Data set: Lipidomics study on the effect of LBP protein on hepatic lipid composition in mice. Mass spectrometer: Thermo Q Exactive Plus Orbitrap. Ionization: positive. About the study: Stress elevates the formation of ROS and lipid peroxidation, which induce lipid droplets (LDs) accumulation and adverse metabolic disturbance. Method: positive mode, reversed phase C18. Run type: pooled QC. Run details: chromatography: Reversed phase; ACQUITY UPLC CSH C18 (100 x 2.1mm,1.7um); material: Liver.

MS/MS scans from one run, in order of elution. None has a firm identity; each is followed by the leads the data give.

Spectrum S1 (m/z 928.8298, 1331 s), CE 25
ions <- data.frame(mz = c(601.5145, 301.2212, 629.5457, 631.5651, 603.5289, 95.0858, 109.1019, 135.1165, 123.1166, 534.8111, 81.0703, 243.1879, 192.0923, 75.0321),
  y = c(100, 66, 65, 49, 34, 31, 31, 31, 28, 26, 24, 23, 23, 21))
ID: Ion formula C59H110NO6+; adduct and structure open.

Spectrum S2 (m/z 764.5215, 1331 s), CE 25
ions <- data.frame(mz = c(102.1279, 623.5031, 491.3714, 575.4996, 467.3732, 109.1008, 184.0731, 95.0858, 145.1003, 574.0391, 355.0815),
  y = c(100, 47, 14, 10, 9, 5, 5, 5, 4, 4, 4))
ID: Ion formula C43H75NO8P+; adduct and structure open. Class: Glycerophospholipids. This scan alone may not settle the call. (p = 0.97) The spectrum may be mixed.
Peaks: 467.3732 = C28H51O5+; 184.0731 = C5H15NO4P+; 109.1008 = C8H13+; 102.1279 = C6H16N+; 95.0858 = C7H11+

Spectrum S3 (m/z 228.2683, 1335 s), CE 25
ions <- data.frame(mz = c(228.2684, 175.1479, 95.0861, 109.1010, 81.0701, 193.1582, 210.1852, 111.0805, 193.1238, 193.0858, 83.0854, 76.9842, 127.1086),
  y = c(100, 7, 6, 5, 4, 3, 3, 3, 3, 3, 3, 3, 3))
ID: Ion formula probably C15H34N+. The call may need more than this one scan. The spectrum may be mixed.

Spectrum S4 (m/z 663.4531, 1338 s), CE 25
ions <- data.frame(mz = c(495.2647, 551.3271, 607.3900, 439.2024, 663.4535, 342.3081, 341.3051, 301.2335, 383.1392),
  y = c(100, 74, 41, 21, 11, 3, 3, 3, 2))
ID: Ion formula C42H64O4P+; adduct and structure open.

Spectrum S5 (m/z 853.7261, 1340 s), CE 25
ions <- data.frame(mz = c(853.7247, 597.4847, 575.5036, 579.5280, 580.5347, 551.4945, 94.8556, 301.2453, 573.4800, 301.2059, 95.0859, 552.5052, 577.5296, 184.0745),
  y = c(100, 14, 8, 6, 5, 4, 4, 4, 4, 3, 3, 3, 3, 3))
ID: Ion formula probably C53H98NaO6+. This scan alone may not settle the call.

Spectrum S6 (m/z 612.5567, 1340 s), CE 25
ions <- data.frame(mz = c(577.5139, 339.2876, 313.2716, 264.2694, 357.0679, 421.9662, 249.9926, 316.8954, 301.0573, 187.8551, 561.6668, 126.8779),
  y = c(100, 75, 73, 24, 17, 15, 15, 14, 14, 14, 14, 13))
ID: Ion formula C37H74NO5+; adduct and structure open. This scan alone may not settle the call.

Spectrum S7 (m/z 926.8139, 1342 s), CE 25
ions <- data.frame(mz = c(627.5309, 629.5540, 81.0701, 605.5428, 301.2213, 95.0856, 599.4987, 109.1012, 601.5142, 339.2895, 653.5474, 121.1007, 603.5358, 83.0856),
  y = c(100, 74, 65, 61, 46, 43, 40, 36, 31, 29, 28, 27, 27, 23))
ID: Ion formula C59H108NO6+; adduct and structure open.

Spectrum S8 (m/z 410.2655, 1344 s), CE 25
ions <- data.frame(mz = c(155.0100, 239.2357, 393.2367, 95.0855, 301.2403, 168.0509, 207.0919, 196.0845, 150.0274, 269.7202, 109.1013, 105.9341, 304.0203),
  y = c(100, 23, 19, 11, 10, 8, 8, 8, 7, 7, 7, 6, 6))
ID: C19H41NO6P+; most likely C19H37O6P as [M+NH4]+. No structure assigned. This scan alone may not settle the call. (p = 0.79).
Ranked candidates for C19H37O6P [M+NH4]+: CPA(16:0/0:0), CCCCCCCCCCCCCCCC(=O)OCC1COP(=O)(O)O1 0.33; not listed 0.67
Peaks: 155.0100 = C3H8O5P+; 109.1013 = C8H13+; 95.0855 = C7H11+

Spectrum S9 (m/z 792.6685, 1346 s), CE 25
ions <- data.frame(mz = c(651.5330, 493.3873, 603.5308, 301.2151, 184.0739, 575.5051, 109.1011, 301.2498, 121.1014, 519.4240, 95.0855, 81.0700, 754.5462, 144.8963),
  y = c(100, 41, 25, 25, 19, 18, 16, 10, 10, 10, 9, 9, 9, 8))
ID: Ion formula probably C48H90NO7+. The call may need more than this one scan. The spectrum may be mixed.

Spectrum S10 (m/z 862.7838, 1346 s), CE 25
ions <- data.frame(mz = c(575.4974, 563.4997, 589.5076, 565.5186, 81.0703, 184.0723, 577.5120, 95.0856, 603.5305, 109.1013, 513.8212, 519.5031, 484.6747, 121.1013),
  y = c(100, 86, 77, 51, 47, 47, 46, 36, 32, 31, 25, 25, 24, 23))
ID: Low-mass fragments fit 121.1013 C9H13+, 109.1013 C8H13+, 95.0856 C7H11+, 81.0703 C6H9+.

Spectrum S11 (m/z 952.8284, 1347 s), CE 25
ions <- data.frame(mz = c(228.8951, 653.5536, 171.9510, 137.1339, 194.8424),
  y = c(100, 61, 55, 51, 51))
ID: Ion formula probably C61H110NO6+.

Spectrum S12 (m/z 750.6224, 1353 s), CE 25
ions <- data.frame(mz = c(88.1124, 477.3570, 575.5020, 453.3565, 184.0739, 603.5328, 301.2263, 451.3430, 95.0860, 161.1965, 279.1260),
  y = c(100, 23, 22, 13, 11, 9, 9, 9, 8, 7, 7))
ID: Ion formula probably C45H84NO7+. (p = 0.79).
Peaks: 477.3570 = C29H49O5+; 453.3565 = C27H49O5+; 451.3430 = C27H47O5+; 184.0739 = C9H12O4+•; 95.0860 = C7H11+

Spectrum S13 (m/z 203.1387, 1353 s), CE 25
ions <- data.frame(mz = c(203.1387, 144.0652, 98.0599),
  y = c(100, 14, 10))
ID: C9H19N2O3+; most likely C9H18N2O3 as [M+H]+. No structure assigned. (p = 0.70).
Peaks: 203.1387 = C9H19N2O3+ precursor; 144.0652 = C6H10NO3+ loss of C3H9N; 98.0599 = C5H8NO+

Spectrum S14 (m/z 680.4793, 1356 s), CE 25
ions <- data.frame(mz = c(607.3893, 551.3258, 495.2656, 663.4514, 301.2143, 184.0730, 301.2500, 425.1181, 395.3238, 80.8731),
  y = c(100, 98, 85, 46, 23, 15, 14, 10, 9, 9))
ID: Ion formula C42H67NO4P+; adduct and structure open. This ion alone may not settle the call.

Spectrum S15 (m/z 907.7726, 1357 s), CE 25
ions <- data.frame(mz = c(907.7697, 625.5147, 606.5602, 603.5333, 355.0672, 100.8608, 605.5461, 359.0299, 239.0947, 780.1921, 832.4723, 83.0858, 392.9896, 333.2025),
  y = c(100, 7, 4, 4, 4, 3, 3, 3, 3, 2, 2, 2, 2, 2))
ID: Ion formula probably C57H104NaO6+. This ion alone may not settle the call.

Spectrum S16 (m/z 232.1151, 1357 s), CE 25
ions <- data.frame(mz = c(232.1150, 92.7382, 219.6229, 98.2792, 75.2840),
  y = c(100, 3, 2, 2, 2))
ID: Ion formula probably C8H19NNaO5+. This ion alone may not settle the call.

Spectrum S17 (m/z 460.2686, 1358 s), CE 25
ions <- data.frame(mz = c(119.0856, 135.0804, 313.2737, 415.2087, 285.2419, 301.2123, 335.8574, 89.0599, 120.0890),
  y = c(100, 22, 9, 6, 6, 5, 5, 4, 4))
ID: Ion formula probably C26H38NO6+. This scan alone may not settle the call. (p = 0.85).
Peaks: 285.2419 = C17H33O3+; 135.0804 = C9H11O+; 119.0856 = C9H11+

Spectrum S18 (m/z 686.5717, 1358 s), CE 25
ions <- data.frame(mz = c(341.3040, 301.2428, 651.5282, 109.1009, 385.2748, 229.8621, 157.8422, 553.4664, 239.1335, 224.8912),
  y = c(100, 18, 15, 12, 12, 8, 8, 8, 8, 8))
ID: Ion formula C43H76NO5+; adduct and structure open. This scan alone may not settle the call.

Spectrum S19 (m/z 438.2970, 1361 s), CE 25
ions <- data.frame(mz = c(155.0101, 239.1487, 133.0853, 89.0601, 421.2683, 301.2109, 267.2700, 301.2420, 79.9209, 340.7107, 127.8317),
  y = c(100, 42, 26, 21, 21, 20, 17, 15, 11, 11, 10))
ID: Tentatively the lipid LPE O-16:1 (C21H44NO6P, [M+H]+). The call may need more than this one scan. (p = 0.53).
Peaks: 301.2420 = C20H31NO+•; 267.2700 = C18H35O+; 155.0101 = C3H8O5P+

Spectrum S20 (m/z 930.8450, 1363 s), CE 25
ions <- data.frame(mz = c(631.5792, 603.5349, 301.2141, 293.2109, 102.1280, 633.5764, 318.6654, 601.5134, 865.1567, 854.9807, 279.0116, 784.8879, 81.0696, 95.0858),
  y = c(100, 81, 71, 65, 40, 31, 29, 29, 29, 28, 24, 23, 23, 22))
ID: Ion formula C59H112NO6+; adduct and structure open.

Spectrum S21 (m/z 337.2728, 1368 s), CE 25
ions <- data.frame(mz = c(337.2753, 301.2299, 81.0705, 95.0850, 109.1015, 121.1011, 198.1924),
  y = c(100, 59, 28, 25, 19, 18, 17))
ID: Ion formula probably C21H37O3+. May be an in-source fragment. (p = 0.76).
Peaks: 337.2753 = C21H37O3+ precursor; 121.1011 = C9H13+; 109.1015 = C8H13+; 95.0850 = C7H11+; 81.0705 = C6H9+

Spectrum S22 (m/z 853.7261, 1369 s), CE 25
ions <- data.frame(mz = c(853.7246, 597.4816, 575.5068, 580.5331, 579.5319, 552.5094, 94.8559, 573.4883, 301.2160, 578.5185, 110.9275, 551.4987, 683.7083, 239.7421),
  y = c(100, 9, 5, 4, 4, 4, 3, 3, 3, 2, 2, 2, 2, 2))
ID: Ion formula probably C53H98NaO6+. This scan alone may not settle the call.

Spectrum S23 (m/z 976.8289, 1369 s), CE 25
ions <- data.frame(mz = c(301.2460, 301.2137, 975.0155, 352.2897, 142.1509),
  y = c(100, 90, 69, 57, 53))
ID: Ion formula probably C63H110NO6+. This scan alone may not settle the call.

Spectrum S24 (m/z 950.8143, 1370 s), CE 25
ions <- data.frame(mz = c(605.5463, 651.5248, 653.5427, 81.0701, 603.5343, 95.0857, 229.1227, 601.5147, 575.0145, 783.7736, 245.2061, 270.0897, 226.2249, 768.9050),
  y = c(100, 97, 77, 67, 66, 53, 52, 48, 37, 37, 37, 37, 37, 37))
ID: Ion formula probably C61H108NO6+. (p = 0.73).
Peaks: 783.7736 = C57H99+; 651.5248 = C42H69NO4+•; 603.5343 = C39H71O4+; 270.0897 = C16H14O4+•; 229.1227 = C15H17O2+; 95.0857 = C7H11+; 81.0701 = C6H9+

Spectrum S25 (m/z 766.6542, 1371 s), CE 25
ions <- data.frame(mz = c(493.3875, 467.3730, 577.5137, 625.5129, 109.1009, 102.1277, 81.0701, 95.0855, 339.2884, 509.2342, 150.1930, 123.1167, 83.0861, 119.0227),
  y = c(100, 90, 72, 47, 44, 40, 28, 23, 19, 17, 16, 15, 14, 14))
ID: Ion formula C46H88NO7+; adduct and structure open.

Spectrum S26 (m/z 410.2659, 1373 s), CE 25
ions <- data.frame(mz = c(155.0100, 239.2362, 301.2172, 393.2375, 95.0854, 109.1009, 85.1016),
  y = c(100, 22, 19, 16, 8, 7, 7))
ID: Tentatively CPA(16:0/0:0), CCCCCCCCCCCCCCCC(=O)OCC1COP(=O)(O)O1 or a related isomer (C19H37O6P, [M+NH4]+). This scan alone may not settle the call. (p = 0.62).
Ranked candidates for C19H37O6P [M+NH4]+: CPA(16:0/0:0), CCCCCCCCCCCCCCCC(=O)OCC1COP(=O)(O)O1 0.62; not listed 0.38
Peaks: 155.0100 = C3H8O5P+; 109.1009 = C8H13+; 95.0854 = C7H11+; 85.1016 = C6H13+

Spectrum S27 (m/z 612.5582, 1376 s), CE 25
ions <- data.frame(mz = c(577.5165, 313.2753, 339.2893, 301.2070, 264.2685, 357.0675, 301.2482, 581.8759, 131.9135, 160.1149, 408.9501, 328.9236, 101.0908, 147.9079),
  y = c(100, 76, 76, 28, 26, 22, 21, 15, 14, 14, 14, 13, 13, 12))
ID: Ion formula C37H74NO5+; adduct and structure open.

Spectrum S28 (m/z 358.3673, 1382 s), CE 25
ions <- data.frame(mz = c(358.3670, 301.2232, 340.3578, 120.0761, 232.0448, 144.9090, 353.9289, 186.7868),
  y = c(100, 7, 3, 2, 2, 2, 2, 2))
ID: Ion formula probably C22H48NO2+.

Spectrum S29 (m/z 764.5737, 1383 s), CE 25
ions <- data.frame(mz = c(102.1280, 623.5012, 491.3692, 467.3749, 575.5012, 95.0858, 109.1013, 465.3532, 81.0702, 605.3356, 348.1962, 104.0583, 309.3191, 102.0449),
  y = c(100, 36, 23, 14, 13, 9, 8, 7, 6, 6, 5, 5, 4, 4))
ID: Low-mass fragments fit 109.1013 C8H13+, 102.1280 C6H16N+, 95.0858 C7H11+, 81.0702 C6H9+. The spectrum may be mixed.
